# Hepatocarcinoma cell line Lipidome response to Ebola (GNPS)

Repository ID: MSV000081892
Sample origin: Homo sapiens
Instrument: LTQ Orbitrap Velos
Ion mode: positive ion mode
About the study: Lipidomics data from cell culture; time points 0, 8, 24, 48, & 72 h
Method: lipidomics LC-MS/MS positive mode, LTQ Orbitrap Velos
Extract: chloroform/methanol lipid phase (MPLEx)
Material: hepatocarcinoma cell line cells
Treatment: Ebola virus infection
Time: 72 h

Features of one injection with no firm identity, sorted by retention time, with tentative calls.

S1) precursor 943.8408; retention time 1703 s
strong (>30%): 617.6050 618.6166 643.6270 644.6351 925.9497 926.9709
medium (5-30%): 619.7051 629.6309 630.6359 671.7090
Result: Tentative composition C59H111N2O6+. Another ion of the same compound would help confirm this.

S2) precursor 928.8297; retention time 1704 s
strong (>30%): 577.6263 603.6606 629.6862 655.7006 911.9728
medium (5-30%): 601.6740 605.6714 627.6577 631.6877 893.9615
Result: The ion is C59H110NO6+. This scan alone may not settle the call.

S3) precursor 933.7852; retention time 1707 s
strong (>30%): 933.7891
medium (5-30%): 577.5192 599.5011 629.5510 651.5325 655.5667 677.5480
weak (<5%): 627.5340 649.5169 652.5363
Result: Likely formula C59H106O6 ([M+Na]+, ion C59H106NaO6+).
Annotated peaks: 577.5192 C37H69O4+; 629.5510 C41H73O4+; 649.5169 C41H70NaO4+; 655.5667 C43H75O4+; 677.5480 C43H74NaO4+; 933.7891 C59H106NaO6+ precursor

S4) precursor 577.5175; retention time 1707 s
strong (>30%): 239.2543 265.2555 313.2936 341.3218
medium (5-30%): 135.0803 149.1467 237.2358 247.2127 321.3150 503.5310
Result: Tentative composition C37H69O4+. Much of the strong signal is not assigned to this ion.

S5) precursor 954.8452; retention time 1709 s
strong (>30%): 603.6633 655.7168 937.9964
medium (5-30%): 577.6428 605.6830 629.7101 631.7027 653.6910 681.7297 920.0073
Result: Tentative composition C61H112NO6+. This scan alone may not settle the call.

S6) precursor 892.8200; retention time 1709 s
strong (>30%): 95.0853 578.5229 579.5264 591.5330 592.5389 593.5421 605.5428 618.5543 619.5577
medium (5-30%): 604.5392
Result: Tentative composition C56H108NO6+. What was isolated is the M+2 isotope of that ion.

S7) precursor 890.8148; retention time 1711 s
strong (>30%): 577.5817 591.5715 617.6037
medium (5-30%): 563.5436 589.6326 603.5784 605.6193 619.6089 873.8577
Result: Tentative composition C56H108NO6+. This scan alone may not settle the call.

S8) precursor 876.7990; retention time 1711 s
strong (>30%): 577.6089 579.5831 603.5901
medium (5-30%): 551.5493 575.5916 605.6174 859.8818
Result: Tentative composition C55H106NO6+.

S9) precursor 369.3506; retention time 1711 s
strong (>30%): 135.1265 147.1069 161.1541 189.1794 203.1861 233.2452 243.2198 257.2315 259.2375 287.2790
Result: The ion is C27H45+. This scan alone may not settle the call. Much of the strong signal is not assigned to this ion.

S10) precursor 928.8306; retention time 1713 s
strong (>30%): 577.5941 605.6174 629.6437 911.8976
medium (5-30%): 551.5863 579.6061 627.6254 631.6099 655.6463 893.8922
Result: Tentative composition C59H110NO6+.

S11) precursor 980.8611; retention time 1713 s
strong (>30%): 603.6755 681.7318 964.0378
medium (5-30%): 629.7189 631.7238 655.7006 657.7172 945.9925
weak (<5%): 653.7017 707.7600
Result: Tentative composition C63H114NO6+. Much of the strong signal is not assigned to this ion.

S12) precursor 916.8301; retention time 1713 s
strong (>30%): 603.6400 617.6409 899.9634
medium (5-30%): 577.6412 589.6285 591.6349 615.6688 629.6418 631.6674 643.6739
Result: Tentative composition C58H110NO6+.

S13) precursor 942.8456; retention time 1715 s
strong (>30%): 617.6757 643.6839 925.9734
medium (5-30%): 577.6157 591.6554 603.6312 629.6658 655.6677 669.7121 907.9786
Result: Tentative composition C60H112NO6+.

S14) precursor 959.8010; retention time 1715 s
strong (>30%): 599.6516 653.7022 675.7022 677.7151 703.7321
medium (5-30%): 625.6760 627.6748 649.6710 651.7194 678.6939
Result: Tentative composition C61H108NaO6+.
Annotated peaks: 675.7022 C46H91O2+; 677.7151 C46H93O2+; 703.7321 C48H95O2+

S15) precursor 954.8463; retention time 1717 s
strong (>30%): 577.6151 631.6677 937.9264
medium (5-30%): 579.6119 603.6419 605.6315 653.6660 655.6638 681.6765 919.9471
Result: Tentative composition C61H112NO6+.
